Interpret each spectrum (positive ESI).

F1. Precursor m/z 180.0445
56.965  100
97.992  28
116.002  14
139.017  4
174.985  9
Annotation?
Likely calcium adduct ion: CaC6H10N3O+. (p = 0.59). Retention 296 s.

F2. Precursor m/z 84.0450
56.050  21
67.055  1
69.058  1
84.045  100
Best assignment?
C4H6NO+; most likely C4H5NO as [M+H]+. No structure assigned. (p = 0.80). Retention 300 s.

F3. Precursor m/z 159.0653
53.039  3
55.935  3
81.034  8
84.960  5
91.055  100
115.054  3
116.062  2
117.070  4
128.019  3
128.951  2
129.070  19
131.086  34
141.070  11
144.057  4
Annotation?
Best ion formula, uncertain: C7H11O4+. Retention 297 s.

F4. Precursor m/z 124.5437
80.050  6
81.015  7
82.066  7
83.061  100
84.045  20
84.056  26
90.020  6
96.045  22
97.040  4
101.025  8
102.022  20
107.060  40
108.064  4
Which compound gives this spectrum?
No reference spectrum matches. No confident formula. Retention 296 s.

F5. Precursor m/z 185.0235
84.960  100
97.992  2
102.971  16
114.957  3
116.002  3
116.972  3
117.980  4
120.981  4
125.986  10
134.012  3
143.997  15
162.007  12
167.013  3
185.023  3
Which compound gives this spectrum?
Likely calcium adduct ion: CaC5H9N2O3+. (p = 0.93). Retention 299 s.

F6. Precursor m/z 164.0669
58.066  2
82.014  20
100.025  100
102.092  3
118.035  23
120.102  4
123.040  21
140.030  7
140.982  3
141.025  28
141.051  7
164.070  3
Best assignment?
Likely magnesium adduct ion: MgC6H10N3O+. (p = 0.56). Retention 298 s.

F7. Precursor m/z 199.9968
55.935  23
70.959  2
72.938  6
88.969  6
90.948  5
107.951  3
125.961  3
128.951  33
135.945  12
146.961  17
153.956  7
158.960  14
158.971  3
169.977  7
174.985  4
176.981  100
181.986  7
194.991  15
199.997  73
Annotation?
Reads as inorganic or metal-containing ion. (p = 0.80). Retention 297 s.

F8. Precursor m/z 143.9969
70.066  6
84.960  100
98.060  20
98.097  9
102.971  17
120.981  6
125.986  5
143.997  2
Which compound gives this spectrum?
Likely calcium adduct ion: CaC4H5N2Na+. A better scan would help confirm this. (p = 0.78). Retention 297 s.

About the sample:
Acquired on: Q Exactive Plus
Preparation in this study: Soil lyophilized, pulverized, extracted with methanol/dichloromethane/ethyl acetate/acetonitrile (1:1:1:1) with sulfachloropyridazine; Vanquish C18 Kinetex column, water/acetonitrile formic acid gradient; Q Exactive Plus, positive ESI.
Run details: setting: city: McLoud; material: backyard soil; method: C18 reverse phase, positive mode, Q Exactive Plus; state: OK; extract: methanol/dichloromethane/ethyl acetate/acetonitrile 1:1:1:1
Dataset: Universtiy of Oklahoma USA soils 2019
